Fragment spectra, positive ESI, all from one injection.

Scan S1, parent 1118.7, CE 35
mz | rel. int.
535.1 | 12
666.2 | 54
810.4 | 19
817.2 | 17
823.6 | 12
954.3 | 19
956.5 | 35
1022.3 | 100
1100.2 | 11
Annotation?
Ion formula probably C60H96N9O11+. Another ion of the same compound would help confirm this. RT 27.9 min.

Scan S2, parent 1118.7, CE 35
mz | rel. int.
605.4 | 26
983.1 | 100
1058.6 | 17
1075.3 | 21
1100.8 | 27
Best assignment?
Ion formula probably C60H96N9O11+. Another ion of the same compound would help confirm this. RT 27.6 min.

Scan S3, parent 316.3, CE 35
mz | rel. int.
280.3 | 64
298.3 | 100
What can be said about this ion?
Ion formula probably C18H38NO3+. A better scan would help confirm this. RT 30.3 min.

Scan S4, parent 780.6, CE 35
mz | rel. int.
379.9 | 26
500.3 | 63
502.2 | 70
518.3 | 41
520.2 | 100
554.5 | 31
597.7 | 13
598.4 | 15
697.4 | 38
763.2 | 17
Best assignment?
Ion formula probably C42H80NNaO8P+. Another ion of the same compound would help confirm this. RT 29.6 min.

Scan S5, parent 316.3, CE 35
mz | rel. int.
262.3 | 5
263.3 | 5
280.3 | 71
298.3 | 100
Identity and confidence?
Ion formula probably C18H38NO3+. A better scan would help confirm this. RT 30.4 min.

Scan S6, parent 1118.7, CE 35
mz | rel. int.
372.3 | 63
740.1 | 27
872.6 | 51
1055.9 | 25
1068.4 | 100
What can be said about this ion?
Ion formula probably C60H96N9O11+. Another ion of the same compound would help confirm this. RT 27.9 min.

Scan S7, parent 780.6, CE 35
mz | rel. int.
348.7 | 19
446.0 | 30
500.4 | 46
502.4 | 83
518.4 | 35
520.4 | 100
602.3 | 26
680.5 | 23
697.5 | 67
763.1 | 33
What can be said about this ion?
Ion formula probably C42H80NNaO8P+. Another ion of the same compound would help confirm this. RT 29.5 min.

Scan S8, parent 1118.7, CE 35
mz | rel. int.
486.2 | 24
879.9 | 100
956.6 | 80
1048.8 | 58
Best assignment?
Ion formula probably C60H96N9O11+. Another ion of the same compound would help confirm this. RT 27.8 min.

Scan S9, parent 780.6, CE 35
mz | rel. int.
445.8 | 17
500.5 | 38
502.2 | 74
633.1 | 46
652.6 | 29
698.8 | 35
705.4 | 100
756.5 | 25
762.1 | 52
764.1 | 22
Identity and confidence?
Ion formula probably C44H79NO8P+. RT 27.6 min.

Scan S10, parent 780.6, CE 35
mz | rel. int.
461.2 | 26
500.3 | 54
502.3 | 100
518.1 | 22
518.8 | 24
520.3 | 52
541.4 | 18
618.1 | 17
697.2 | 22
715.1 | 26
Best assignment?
Ion formula probably C42H80NNaO8P+. Another ion of the same compound would help confirm this. RT 29.7 min.

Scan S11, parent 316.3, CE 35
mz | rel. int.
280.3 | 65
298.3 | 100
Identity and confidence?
Ion formula probably C18H38NO3+. A better scan would help confirm this. RT 30.4 min.

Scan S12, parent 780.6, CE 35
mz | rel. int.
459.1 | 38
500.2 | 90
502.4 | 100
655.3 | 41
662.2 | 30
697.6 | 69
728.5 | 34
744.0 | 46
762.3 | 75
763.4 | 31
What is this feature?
Ion formula probably C42H80NNaO8P+. Another ion of the same compound would help confirm this. RT 29.6 min.

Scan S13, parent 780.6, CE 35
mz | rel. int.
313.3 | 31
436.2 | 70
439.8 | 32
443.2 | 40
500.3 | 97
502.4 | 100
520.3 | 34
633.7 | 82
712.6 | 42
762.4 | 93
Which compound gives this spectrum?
A weak lead: PC 36:5, C44H79NO8P, [M]+. RT 29.3 min.

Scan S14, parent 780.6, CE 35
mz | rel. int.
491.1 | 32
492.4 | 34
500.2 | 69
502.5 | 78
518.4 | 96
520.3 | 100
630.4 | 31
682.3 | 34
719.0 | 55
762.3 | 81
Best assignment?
Ion formula probably C42H80NNaO8P+. Another ion of the same compound would help confirm this. RT 29.6 min.

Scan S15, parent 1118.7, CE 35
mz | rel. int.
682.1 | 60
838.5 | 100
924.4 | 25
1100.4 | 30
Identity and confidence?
Ion formula probably C60H96N9O11+. Another ion of the same compound would help confirm this. RT 27.6 min.

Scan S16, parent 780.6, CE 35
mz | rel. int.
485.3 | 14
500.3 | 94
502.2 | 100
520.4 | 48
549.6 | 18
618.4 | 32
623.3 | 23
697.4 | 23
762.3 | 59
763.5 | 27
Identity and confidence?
Ion formula probably C42H80NNaO8P+. Another ion of the same compound would help confirm this. RT 29.8 min.

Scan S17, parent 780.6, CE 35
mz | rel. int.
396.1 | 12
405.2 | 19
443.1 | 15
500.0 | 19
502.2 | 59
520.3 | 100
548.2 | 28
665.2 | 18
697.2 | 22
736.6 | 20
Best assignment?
Ion formula probably C42H80NNaO8P+. Another ion of the same compound would help confirm this. RT 29.7 min.

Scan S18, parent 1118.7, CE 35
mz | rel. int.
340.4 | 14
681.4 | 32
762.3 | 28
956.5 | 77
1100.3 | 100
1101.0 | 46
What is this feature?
Ion formula probably C60H96N9O11+. Another ion of the same compound would help confirm this. RT 27.7 min.

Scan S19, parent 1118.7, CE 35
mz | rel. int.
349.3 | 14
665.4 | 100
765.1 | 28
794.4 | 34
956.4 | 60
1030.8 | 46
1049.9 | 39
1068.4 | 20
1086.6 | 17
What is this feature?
Tentatively Aureobasidin A, CCC(C)C1NC(=O)C2CCCN2C(=O)C(Cc2ccccc2)N(C)C(=O)C(Cc2ccccc2)NC(=O)C(C(C)C)N(C)C(=O)C(C(C)CC)OC(=O)C(C(C)(C)O)N(C)C(=O)C(CC(C)C)NC(=O)C(C(C)C)N(C)C1=O or a related isomer (C60H92N8O11, [M+NH4]+). RT 29.8 min.

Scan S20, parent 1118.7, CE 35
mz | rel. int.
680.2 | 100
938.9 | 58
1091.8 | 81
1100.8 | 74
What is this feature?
Ion formula probably C60H96N9O11+. Another ion of the same compound would help confirm this. RT 27.6 min.

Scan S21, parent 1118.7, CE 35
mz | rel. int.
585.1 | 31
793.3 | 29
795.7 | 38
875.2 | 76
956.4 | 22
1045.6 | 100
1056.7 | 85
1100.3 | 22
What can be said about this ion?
Ion formula probably C60H96N9O11+. Another ion of the same compound would help confirm this. RT 28.0 min.

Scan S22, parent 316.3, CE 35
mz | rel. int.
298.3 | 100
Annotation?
Ion formula probably C18H38NO3+. A better scan would help confirm this. RT 30.5 min.

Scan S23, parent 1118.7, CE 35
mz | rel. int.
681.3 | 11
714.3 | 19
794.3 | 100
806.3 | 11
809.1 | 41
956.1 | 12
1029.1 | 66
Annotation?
Ion formula probably C60H96N9O11+. Another ion of the same compound would help confirm this. RT 27.5 min.

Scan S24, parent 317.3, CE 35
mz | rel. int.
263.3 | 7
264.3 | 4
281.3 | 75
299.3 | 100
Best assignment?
Ion formula probably C18H38NO3+. What was isolated is the M+1 isotope of that ion. RT 30.4 min.

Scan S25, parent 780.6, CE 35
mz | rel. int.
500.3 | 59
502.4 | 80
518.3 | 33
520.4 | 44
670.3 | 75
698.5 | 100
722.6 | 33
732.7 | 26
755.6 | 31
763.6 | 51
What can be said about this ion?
Ion formula probably C42H80NNaO8P+. Another ion of the same compound would help confirm this. RT 29.4 min.

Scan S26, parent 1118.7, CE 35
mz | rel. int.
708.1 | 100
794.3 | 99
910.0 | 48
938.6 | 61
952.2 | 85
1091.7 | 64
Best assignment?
Ion formula probably C60H96N9O11+. Another ion of the same compound would help confirm this. RT 27.7 min.

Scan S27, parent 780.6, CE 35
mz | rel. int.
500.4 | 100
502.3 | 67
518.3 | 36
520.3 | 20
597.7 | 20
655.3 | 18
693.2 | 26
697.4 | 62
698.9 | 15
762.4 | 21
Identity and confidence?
Ion formula probably C42H80NNaO8P+. Another ion of the same compound would help confirm this. RT 29.9 min.

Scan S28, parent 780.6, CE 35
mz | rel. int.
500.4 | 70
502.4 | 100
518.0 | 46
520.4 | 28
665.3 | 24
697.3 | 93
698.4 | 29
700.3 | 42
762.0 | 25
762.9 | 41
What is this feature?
Ion formula probably C42H80NNaO8P+. Another ion of the same compound would help confirm this. RT 29.5 min.

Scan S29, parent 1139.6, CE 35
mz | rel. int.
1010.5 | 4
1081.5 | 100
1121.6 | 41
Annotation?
Ion formula probably C60H92KN8O11+. Another ion of the same compound would help confirm this. RT 28.1 min.

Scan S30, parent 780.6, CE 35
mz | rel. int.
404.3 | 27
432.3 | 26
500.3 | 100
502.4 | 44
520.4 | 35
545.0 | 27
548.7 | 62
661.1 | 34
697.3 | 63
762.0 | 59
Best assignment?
Ion formula probably C42H80NNaO8P+. Another ion of the same compound would help confirm this. RT 30.7 min.

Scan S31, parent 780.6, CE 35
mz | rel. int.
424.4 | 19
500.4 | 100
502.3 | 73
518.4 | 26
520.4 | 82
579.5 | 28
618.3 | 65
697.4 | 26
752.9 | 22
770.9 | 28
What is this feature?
Ion formula probably C42H80NNaO8P+. Another ion of the same compound would help confirm this. RT 29.8 min.

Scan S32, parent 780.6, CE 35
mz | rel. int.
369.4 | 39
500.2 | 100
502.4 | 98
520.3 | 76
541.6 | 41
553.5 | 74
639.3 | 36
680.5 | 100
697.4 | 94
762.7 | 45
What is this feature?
Ion formula probably C42H80NNaO8P+. Another ion of the same compound would help confirm this. RT 30.7 min.

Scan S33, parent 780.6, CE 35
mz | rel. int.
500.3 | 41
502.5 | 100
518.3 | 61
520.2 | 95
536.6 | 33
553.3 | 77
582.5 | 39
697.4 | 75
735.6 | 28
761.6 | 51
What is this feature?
Ion formula probably C42H80NNaO8P+. Another ion of the same compound would help confirm this. RT 29.8 min.

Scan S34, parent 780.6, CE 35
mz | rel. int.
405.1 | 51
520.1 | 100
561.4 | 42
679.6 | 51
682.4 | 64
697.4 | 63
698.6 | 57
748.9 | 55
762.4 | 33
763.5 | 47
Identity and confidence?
Ion formula probably C42H80NNaO8P+. Another ion of the same compound would help confirm this. RT 29.7 min.

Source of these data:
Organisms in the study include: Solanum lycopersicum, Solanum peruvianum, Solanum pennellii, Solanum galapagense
Mass spectrometer: LTQ-FT (Thermo Fisher Scientific)
Sample metadata: tissue: fruit; organism: Solanum lycopersicum; cultivar: Furikoma
Study: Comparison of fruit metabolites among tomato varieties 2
